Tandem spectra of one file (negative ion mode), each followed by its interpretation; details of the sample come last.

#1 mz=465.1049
57.033 8
59.013 73
61.987 7
71.013 19
89.023 7
101.023 6
125.024 80 C6H5O3-
149.024 9 C8H5O3-
151.003 26
153.019 17 C7H5O4-
175.040 12 C10H7O3-
177.019 17 C9H5O4-
178.998 14
199.040 8 C12H7O3-
217.051 9 C12H9O4-
241.051 6 C14H9O4-
275.057 9 C14H11O6-
285.041 81 C15H9O6-
303.052 100 C15H11O7-
304.055 8
405.215 8
465.102 6 precursor
Call: [M-H]- of C21H22O12; probably Taxifolin 7-glucoside, O=C1c2c(O)cc(OC3OC(CO)C(O)C(O)C3O)cc2OC(c2ccc(O)c(O)c2)C1O or a near isomer. Class: Flavonoids. Energy setting: 27.5.

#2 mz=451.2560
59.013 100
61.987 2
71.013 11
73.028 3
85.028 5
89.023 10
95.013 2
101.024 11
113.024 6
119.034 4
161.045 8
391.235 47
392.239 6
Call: Ranked ion formulas (unconfirmed): C22H35N4O6- (92% of fragment height). Losses from the precursor: C2H4O2 to 391.235. Energy setting: 27.5.

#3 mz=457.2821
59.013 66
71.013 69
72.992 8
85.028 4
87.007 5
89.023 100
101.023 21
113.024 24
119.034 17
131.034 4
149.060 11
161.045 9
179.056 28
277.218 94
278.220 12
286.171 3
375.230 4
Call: Ranked ion formulas (unconfirmed): C25H37N4O4- (83% of fragment height). Energy setting: 27.5.

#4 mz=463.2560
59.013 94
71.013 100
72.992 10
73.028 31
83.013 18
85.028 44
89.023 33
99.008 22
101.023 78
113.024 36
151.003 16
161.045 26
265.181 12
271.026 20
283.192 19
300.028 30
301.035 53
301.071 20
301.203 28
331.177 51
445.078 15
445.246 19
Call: Ranked ion formulas (unconfirmed): C23H35N4O6- (75% of fragment height). Losses from the precursor: H2O to 445.246, C6H10O5 to 301.203, C6H12O6 to 283.192. Energy setting: 27.5.

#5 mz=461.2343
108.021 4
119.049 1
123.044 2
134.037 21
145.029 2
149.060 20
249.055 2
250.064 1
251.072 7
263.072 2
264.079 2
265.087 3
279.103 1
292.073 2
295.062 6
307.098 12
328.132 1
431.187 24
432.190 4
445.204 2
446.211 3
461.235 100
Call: Ranked ion formulas (unconfirmed): C22H33N6O3S- (92% of fragment height). Fragments with one fitting formula: 108.021 C4H2N3O-. Energy setting: 27.5.

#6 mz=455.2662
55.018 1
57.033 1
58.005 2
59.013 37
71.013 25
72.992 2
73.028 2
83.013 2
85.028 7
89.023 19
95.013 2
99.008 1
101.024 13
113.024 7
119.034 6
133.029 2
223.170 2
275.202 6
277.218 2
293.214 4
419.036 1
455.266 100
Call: Ranked ion formulas (unconfirmed): C25H35N4O4- (90% of fragment height). The first would be C25H36N4O4 as [M-H]-. Under C25H35N4O4-: fragments: 277.218 C18H29O2-, 275.202 C18H27O2-, 223.170 C14H23O2-. Energy setting: 27.5.

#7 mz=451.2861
70.000 1
145.066 1 C10H9O-
151.112 1 C10H15O-
153.128 1
171.045 3 C11H7O2-
251.145 2 C18H19O-
253.160 2 C18H21O-
269.155 1 C18H21O2-
271.171 1 C18H23O2-
279.139 2 C19H19O2-
281.155 1 C19H21O2-
295.136 1
297.150 10 C19H21O3-
298.153 1
315.161 1 C19H23O4-
325.181 6 C21H25O3-
326.185 1
405.282 1
433.275 2 C29H37O3- loss of H2O
451.286 100 precursor
Call: Tentative composition C29H39O4-. Energy setting: 27.5.

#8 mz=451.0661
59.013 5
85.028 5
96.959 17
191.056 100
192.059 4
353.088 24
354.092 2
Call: Ranked ion formulas (unconfirmed): C18H16ClN4O8- (78% of fragment height). Energy setting: 27.5.

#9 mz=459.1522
59.013 23
71.013 20
73.028 11
89.023 27
93.034 3
99.008 19
101.024 10 C4H5O3-
113.023 3
119.049 5 C8H7O-
123.044 3
131.034 3
133.029 11 C8H5O2-
135.044 40 C8H7O2-
147.045 35 C9H7O2-
149.045 5 C5H9O5-
161.024 46 C9H5O3-
163.040 3 C9H7O3-
165.055 16 C9H9O3-
179.034 22 C9H7O4-
191.056 7 C7H11O6-
378.115 3
459.152 100 precursor
Call: Ion C20H27O12-, likely [M-H]- of C20H28O12; structure open. Energy setting: 27.5.

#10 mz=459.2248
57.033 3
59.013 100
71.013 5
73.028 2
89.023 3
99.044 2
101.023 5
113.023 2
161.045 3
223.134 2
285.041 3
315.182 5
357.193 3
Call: Ranked ion formulas (unconfirmed): C23H31N4O6- (90% of fragment height). Energy setting: 27.5.

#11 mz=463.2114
78.958 49
96.969 6
152.995 100 C3H6O5P-
171.006 4 C3H8O6P-
463.211 20 precursor
Call: Ion C21H36O9P-, likely [M-H]- of C21H37O9P; structure open. Class: Glycerophospholipids. Energy setting: 27.5.

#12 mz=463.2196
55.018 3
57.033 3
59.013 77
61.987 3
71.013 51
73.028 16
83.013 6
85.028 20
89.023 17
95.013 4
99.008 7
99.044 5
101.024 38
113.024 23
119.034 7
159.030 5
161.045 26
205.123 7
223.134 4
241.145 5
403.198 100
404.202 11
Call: Ranked ion formulas (unconfirmed): C22H31N4O7- (86% of fragment height). Losses from the precursor: C2H4O2 to 403.198. Energy setting: 27.5.

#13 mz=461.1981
117.034 20 C8H5O-
119.049 28 C8H7O-
121.029 5 C7H5O2-
145.029 76 C9H5O2-
146.032 4
162.032 2
163.040 32 C9H7O3-
164.043 2
269.119 5 C17H17O3-
297.150 20 C19H21O3-
298.154 2
315.160 2
461.198 100 precursor
Call: Tentative composition C28H29O6-. Energy setting: 27.5.

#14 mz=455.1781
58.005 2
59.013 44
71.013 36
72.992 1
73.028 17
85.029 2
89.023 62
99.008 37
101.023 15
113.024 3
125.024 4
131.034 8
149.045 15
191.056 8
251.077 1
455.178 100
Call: Ranked ion formulas (unconfirmed): C19H27N4O9- (96% of fragment height). Energy setting: 27.5.

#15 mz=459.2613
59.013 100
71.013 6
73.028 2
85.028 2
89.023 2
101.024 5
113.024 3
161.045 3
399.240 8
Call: Ranked ion formulas (unconfirmed): C24H35N4O5- (89% of fragment height). Energy setting: 27.5.

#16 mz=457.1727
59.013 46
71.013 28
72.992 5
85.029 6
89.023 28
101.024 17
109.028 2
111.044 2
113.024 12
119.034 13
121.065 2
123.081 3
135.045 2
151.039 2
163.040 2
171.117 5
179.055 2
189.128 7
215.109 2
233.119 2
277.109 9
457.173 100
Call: Ranked ion formulas (unconfirmed): C22H25N4O7- (90% of fragment height). Losses from the precursor: C6H12O6 to 277.109. Energy setting: 27.5.

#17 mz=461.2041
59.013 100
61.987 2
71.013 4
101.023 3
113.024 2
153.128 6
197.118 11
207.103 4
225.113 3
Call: Ranked ion formulas (unconfirmed): C22H29N4O7- (85% of fragment height). Energy setting: 27.5.

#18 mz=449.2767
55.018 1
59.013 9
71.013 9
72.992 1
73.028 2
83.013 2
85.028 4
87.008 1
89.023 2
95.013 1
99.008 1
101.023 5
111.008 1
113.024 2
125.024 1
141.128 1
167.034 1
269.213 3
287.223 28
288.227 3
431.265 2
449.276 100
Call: Ranked ion formulas (unconfirmed): C23H37N4O5- (88% of fragment height). Losses from the precursor: C6H10O5 to 287.223. Energy setting: 27.5.

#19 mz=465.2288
119.049 4
121.029 100 C7H5O2-
122.032 4
135.045 5 C8H7O2-
145.029 5 C9H5O2-
147.044 4
189.055 3
193.123 2
299.166 8 C19H23O3-
343.192 6 C21H27O4-
465.229 14 precursor
Call: Ion C28H33O6-, likely [M-H]- of C28H34O6; structure open. Energy setting: 27.5.
Structure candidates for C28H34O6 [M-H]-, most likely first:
  0.32 Benzodrocortisone, CC12CCC(=O)C=C1CCC1C2C(O)CC2(C)C1CCC2(OC(=O)c1ccccc1)C(=O)CO
  0.03 Cortisol 21-Benzoate, CC12CCC(=O)C=C1CCC1C2C(O)CC2(C)C1CCC2(O)C(=O)COC(=O)c1ccccc1
  0.65 not listed

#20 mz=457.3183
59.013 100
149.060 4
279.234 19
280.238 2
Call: Ranked ion formulas (unconfirmed): C26H41N4O3- (87% of fragment height). Energy setting: 27.5.

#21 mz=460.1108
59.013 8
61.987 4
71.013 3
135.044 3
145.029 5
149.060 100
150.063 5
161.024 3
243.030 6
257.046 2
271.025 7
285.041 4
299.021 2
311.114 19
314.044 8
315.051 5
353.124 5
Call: Unknown. Energy setting: 27.5.

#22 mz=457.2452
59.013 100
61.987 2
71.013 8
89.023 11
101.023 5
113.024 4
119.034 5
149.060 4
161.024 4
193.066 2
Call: Ranked ion formulas (unconfirmed): C24H33N4O5- (82% of fragment height). Energy setting: 27.5.

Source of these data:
Source given for the study: Michelia maudiae
Mass spectrometer: Q Exactive
Data set: Reference metabolome of Michelia maudiae, several tissues, redundant spectra removed
